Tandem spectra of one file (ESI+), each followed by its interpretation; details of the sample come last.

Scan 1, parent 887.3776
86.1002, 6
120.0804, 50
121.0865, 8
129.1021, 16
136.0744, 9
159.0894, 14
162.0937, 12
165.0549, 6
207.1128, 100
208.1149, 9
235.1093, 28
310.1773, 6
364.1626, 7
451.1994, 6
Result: Low-mass fragments fit 120.0804 C8H10N+. It comes off at 303 s.

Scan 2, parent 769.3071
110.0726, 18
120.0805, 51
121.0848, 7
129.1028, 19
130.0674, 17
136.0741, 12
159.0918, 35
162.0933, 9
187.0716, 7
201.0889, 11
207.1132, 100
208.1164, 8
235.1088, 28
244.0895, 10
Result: Low-mass fragments fit 159.0918 C10H11N2+, 129.1028 C6H13N2O+, 120.0805 C8H10N+. It comes off at 309 s.

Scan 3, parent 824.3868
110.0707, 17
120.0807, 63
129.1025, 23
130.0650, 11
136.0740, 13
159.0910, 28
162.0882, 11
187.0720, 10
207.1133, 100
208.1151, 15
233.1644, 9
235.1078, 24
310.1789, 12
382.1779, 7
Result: Low-mass fragments fit 159.0910 C10H11N2+, 130.0650 C9H8N+, 129.1025 C6H13N2O+, 120.0807 C8H10N+, 110.0707 C5H8N3+. It comes off at 310 s.

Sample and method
Source: Homo sapiens
MS platform: maXis
Material: plasma
Dataset: S aureus infection biomarkers
